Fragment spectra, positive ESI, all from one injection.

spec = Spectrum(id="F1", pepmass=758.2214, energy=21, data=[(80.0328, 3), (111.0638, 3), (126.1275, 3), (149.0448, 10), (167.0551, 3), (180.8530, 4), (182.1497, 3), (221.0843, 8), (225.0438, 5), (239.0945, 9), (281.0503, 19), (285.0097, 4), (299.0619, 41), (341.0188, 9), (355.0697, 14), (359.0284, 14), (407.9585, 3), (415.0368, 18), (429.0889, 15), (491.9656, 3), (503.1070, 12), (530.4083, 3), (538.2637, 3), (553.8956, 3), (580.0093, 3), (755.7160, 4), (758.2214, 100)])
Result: No confident match or formula. Observed at 22.0 min.

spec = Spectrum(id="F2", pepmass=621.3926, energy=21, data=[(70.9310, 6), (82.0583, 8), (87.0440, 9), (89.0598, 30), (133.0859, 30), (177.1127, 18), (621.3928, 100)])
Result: Unknown. Observed at 22.0 min.

spec = Spectrum(id="F3", pepmass=366.3732, energy=21, data=[(54.0105, 2), (110.8656, 2), (139.8904, 3), (174.8365, 2), (284.2946, 9, "C18H38NO+ loss of C6H10"), (366.3728, 100, "precursor")])
Result: Tentative composition C24H48NO+. This scan alone may not settle the call. Observed at 22.0 min.

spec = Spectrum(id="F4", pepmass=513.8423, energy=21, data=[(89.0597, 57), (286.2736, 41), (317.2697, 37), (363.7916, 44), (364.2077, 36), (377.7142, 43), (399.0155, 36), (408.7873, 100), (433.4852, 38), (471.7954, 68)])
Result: Reads as inorganic or metal-containing ion. This scan alone may not settle the call. Observed at 22.0 min.

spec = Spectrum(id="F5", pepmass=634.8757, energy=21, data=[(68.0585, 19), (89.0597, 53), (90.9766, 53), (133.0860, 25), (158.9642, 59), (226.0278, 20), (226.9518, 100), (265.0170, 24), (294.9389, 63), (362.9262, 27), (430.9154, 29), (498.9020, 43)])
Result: Reads as inorganic or metal-containing ion. Observed at 22.1 min.

spec = Spectrum(id="F6", pepmass=803.5435, energy=21, data=[(301.1410, 5, "C16H22NaO4+"), (413.2654, 100, "C24H38NaO4+"), (803.5429, 9, "precursor")])
Result: Tentative composition C48H76NaO8+. Observed at 22.1 min.

spec = Spectrum(id="F7", pepmass=310.2311, energy=21, data=[(54.0550, 2), (90.9766, 8), (106.9508, 3), (125.1073, 19, "C7H13N2+"), (174.9386, 2), (207.1856, 44, "C13H23N2+"), (310.2312, 100, "precursor")])
Result: Tentative composition C17H32N3S+. Observed at 22.1 min.
Chance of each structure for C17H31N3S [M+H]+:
  0.46 N,N'-dicyclohexylthiomorpholine-4-carboximidamide, C1CCC(N=C(NC2CCCCC2)N2CCSCC2)CC1
  0.54 other

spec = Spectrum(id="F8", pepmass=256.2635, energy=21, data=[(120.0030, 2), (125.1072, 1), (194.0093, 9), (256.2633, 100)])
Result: The ion is C16H34NO+. Possibly formed in the source. The spectrum may be mixed. Observed at 22.1 min.

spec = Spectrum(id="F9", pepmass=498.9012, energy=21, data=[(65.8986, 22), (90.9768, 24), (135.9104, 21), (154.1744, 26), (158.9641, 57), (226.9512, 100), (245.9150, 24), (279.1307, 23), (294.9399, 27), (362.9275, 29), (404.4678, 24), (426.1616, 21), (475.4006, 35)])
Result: Reads as inorganic or metal-containing ion. Observed at 22.1 min.

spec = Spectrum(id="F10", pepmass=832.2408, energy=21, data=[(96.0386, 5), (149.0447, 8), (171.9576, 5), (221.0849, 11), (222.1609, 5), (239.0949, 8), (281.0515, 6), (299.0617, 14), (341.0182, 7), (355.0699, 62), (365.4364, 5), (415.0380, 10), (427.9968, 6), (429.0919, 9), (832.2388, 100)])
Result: Reads as siloxane background ion. Observed at 22.1 min.

spec = Spectrum(id="F11", pepmass=652.4121, energy=21, data=[(78.9925, 12), (88.1121, 35), (89.0598, 31, "C4H9O2+"), (115.9941, 12), (133.0860, 47, "C6H13O3+"), (158.9646, 15), (226.9505, 12), (239.7746, 13), (446.8698, 13), (635.3851, 27, "C28H59O15+ loss of NH3"), (652.4122, 100, "precursor")])
Result: Tentative composition C28H62NO15+. The spectrum may be mixed. Observed at 22.1 min.

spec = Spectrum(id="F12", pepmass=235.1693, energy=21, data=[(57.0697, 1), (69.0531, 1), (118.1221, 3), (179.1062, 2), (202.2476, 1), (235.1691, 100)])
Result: Tentative composition C15H23O2+. This scan alone may not settle the call. Observed at 22.1 min.

spec = Spectrum(id="F13", pepmass=478.3890, energy=21, data=[(71.0856, 7, "C5H11+"), (88.1120, 100, "C5H14N+"), (391.2848, 5, "C24H39O4+ loss of C5H13N"), (478.3886, 7, "precursor")])
Result: Tentative composition C29H52NO4+. Observed at 22.0 min.

spec = Spectrum(id="F14", pepmass=663.4535, energy=21, data=[(87.9096, 4), (100.9530, 3), (120.0035, 7), (131.1368, 4), (148.1214, 3), (203.0851, 16, "C16H11+"), (495.2655, 60, "C30H40O4P+"), (551.3281, 61, "C34H48O4P+"), (607.3911, 53, "C38H56O4P+ loss of C4H8"), (663.4534, 100, "precursor")])
Result: [M+H]+ of C42H63O4P; probably Tris(2,4-di-tert-butylphenyl)phosphate, CC(C)(C)c1ccc(OP(=O)(Oc2ccc(C(C)(C)C)cc2C(C)(C)C)Oc2ccc(C(C)(C)C)cc2C(C)(C)C)c(C(C)(C)C)c1 or a near isomer. Observed at 22.1 min.
Chance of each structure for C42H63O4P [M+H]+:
  0.42 Tris(2,4-di-tert-butylphenyl)phosphate, CC(C)(C)c1ccc(OP(=O)(Oc2ccc(C(C)(C)C)cc2C(C)(C)C)Oc2ccc(C(C)(C)C)cc2C(C)(C)C)c(C(C)(C)C)c1
  0.58 other

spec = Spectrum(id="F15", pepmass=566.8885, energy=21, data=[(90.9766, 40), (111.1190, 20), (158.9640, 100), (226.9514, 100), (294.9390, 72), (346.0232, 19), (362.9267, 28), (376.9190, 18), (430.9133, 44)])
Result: Reads as inorganic or metal-containing ion. Observed at 22.1 min.

spec = Spectrum(id="F16", pepmass=225.1962, energy=21, data=[(93.9965, 1), (100.1120, 6, "C6H14N+"), (102.1277, 1, "C6H16N+"), (108.1242, 1), (145.8771, 1), (217.9248, 1), (225.1959, 100, "precursor")])
Result: [M+H]+ of C13H24N2O; best candidate, uncertain: Dicyclohexylurea, O=C(NC1CCCCC1)NC1CCCCC1. Observed at 22.1 min.
Chance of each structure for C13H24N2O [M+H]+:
  0.52 Dicyclohexylurea, O=C(NC1CCCCC1)NC1CCCCC1
  0.48 other

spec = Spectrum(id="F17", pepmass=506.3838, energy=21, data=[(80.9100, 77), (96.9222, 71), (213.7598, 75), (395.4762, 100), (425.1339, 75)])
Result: Tentative composition C30H52NO5+. This scan alone may not settle the call. Some main peaks are unassigned, so the spectrum may be mixed. Observed at 22.1 min.

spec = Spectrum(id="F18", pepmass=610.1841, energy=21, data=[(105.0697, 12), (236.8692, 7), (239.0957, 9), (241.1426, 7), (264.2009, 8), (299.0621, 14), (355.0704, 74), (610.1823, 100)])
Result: Reads as siloxane background ion. This scan alone may not settle the call. Observed at 22.0 min.

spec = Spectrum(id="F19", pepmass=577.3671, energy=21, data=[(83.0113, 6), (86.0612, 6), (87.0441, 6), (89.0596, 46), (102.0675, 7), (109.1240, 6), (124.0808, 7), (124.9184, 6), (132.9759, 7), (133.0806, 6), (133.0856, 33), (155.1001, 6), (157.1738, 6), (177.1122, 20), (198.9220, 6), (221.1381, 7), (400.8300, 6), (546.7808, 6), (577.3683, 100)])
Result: Unassigned. Observed at 22.0 min.

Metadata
Species: Homo sapiens; human cytomegalovirus
Acquired on: Thermo Orbitrap Exploris 240
Sample metadata: strain: primary human foreskin fibroblasts (HFF); time: 72 hours post infection; method: positive mode, reversed phase C18; treatment: HCMV infection with vehicle (water); material: cultured primary fibroblast cells; dna synthesis inhibtor: H20 Time
Dataset: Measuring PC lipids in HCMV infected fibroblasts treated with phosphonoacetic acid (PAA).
